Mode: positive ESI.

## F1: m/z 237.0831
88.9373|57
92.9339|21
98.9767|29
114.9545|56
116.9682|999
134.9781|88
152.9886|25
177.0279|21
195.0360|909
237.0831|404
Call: Reads as calcium adduct ion (CaC8H21O3S+). Retention 168 s.

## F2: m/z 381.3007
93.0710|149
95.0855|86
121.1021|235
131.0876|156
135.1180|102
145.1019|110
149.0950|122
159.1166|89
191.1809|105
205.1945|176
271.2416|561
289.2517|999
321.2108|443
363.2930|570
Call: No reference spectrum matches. No formula scored well. Small ions: 159.1166 C12H15+, 145.1019 C11H13+, 135.1180 C10H15+, 121.1021 C9H13+, 95.0855 C7H11+, 93.0710 C7H9+. Retention 169 s.

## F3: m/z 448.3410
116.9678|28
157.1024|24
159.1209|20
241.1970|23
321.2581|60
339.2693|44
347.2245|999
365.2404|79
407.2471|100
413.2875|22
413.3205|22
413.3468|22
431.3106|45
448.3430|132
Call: Tentative composition C27H46NO4+. Retention 169 s.
Assigned peaks: 321.2581 C24H33+ | 339.2693 C24H35O+ | 347.2245 C21H31O4+ | 448.3430 precursor

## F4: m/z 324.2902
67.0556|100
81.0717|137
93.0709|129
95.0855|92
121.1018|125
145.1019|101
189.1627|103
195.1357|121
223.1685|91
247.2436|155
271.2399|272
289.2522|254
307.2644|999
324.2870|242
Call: A weak lead: FA 20:3, C20H34O2, [M+NH4]+. Retention 173 s.
Assigned peaks: 93.0709 C7H9+ | 95.0855 C7H11+ | 121.1018 C9H13+ | 145.1019 C11H13+ | 223.1685 C14H23O2+ | 247.2436 C18H31+ (loss of C2H7NO2) | 289.2522 C20H33O+ (loss of H2O + NH3) | 307.2644 C20H35O2+ (loss of NH3) | 324.2870 precursor

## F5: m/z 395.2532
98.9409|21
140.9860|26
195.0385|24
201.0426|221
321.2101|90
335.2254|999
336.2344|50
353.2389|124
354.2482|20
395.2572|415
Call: Tentative composition C21H40KO4+. Another ion of the same compound would help confirm this. Much of the strong signal is not assigned to this ion. Retention 173 s.

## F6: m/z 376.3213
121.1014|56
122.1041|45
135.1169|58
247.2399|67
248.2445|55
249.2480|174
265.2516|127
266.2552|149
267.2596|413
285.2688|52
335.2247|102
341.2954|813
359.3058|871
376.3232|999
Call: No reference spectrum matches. No formula scored well. Small ions: 135.1169 C10H15+, 121.1014 C9H13+. Retention 176 s.

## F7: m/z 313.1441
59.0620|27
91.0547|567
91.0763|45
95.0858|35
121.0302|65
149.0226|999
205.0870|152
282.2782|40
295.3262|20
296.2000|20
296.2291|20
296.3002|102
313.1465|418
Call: [M+H]+ of C19H20O4; probably Benzyl butyl phthalate, CCCCOC(=O)c1ccccc1C(=O)OCc1ccccc1 or a near isomer. Retention 178 s.
Chance of each structure for C19H20O4 [M+H]+: Benzyl butyl phthalate, CCCCOC(=O)c1ccccc1C(=O)OCc1ccccc1 0.44 | none of these 0.56
Assigned peaks: 91.0547 C7H7+ | 91.0763 C4H11O2+ | 149.0226 C8H5O3+ | 205.0870 C12H13O3+ | 313.1465 precursor

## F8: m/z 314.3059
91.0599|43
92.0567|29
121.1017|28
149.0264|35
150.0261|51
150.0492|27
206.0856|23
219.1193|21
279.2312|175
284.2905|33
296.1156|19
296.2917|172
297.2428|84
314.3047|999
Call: Tentative composition C19H40NO2+. Retention 178 s.

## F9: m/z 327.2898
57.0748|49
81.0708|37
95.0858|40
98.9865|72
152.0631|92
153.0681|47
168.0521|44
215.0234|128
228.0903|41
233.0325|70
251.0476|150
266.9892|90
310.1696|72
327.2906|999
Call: Tentative composition C20H39O3+. Another ion of the same compound would help confirm this. Retention 178 s.

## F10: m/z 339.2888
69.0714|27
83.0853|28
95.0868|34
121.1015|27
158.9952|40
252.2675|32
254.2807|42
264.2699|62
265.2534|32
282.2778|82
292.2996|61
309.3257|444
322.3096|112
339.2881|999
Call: The ion is C21H39O3+. Another ion of the same compound would help confirm this. Retention 181 s.

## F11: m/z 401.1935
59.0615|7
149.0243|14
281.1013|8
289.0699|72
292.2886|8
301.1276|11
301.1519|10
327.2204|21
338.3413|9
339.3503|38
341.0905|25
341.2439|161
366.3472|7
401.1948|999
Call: Tentative composition C21H30NaO6+. Retention 181 s.

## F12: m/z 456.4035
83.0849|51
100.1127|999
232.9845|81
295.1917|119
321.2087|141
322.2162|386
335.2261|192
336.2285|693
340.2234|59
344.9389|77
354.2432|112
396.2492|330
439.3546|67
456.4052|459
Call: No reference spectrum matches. No formula scored well. Small ions: 100.1127 C6H14N+, 83.0849 C6H11+. Retention 184 s.

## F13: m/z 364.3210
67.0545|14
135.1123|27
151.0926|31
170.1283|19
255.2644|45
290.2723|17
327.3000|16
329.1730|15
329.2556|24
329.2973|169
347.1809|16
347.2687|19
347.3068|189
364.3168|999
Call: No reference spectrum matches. No formula scored well. Small ions: 135.1123 C5H15N2O2+, 67.0545 C5H7+. Retention 186 s.

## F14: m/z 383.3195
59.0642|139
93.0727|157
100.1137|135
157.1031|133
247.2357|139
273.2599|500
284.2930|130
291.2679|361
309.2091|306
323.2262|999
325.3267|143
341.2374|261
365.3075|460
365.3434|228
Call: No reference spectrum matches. No formula scored well. Retention 187 s.

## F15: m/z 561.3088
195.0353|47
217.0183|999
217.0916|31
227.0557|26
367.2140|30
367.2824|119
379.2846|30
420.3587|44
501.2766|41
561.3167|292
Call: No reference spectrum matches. Formula candidates: C28H51O7P2+ (84% of fragment height). Retention 188 s.

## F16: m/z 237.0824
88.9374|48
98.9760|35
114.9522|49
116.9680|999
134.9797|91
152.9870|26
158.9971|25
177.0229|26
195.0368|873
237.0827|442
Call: Reads as calcium adduct ion (CaC8H21O3S+). Retention 193 s.

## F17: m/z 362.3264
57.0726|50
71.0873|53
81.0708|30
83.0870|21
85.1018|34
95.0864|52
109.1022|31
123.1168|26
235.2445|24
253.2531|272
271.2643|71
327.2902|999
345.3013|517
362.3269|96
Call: Probably MG 17:0, C20H40O4, as [M+NH4]+. Retention 194 s.
Assigned peaks: 95.0864 C7H11+ | 253.2531 C17H33O+ | 271.2643 C17H35O2+ (loss of C3H9NO2) | 327.2902 C20H39O3+ (loss of H2O + NH3) | 345.3013 C20H41O4+ (loss of NH3) | 362.3269 precursor

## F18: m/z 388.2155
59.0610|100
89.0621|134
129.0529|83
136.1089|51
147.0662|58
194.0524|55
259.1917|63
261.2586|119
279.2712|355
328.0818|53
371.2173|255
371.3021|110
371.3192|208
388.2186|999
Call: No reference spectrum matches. No formula scored well. Small ions: 59.0610 C2H7N2+. Retention 195 s.

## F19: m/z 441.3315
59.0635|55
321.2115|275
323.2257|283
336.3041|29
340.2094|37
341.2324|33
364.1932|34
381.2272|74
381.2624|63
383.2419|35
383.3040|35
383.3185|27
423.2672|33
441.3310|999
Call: Tentative composition C27H46NaO3+. Another ion of the same compound would help confirm this. Retention 195 s.

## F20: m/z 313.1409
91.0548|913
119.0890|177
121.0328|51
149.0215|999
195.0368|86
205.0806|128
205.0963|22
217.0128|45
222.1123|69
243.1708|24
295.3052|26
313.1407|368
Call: Tentative composition C19H21O4+. Retention 196 s.

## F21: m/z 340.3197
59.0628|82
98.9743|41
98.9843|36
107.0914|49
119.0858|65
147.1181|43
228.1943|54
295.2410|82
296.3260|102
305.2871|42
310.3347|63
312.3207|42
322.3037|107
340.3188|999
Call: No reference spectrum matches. No formula scored well. Small ions: 119.0858 C9H11+. Retention 197 s.

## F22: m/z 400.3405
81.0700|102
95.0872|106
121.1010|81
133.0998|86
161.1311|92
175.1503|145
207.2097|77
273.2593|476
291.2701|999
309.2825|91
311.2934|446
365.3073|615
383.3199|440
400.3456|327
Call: C23H46NO4+; most likely C23H42O4 as [M+NH4]+. No structure assigned. Retention 197 s.
Assigned peaks: 81.0700 C6H9+ | 121.1010 C9H13+ | 207.2097 C15H27+ | 273.2593 C20H33+ | 291.2701 C20H35O+ | 311.2934 C20H39O2+ (loss of C3H7NO2) | 365.3073 C23H41O3+ (loss of H2O + NH3) | 400.3456 precursor

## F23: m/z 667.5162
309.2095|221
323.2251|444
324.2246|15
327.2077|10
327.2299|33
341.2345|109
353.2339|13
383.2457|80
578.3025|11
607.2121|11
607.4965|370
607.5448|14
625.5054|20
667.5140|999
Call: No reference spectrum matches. Formula candidates: C38H72N2O5P+ (89% of fragment height). Mass differences fit C2H4O2 to 607.4965. Retention 198 s.

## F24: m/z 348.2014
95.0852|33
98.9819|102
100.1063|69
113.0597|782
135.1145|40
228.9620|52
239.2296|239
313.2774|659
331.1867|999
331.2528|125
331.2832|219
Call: Tentative composition C16H30NO7+. Retention 199 s.

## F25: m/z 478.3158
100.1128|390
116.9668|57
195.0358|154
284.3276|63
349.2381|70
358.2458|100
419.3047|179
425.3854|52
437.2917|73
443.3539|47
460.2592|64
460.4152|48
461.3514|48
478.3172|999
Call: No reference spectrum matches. No formula scored well. Small ions: 100.1128 C6H14N+. Retention 203 s.

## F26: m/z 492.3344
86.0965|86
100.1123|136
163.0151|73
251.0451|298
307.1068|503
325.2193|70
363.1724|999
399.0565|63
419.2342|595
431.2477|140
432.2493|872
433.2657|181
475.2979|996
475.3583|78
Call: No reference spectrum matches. No formula scored well. Small ions: 100.1123 C6H14N+, 86.0965 C5H12N+. Retention 203 s.

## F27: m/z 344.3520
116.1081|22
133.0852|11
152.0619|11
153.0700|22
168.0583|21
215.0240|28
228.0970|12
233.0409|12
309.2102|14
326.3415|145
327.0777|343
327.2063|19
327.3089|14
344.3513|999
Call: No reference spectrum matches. No formula scored well. Mass differences fit H2O to 326.3415. Small ions: 116.1081 C6H14NO+. Retention 204 s.

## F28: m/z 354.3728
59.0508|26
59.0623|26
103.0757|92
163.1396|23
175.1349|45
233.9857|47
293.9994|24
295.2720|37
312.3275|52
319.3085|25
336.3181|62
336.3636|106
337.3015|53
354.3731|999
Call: Tentative composition C23H48NO+. Retention 207 s.

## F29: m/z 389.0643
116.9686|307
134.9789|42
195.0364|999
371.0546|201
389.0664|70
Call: Possibly a dimer of the ion at 195.0364. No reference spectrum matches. No formula scored well. Mass differences fit H2O to 371.0546. Retention 212 s.

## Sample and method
Source: Homo sapiens
Method: positive mode QTOF
Strain: HepG2
Material: cultured liver cells
Data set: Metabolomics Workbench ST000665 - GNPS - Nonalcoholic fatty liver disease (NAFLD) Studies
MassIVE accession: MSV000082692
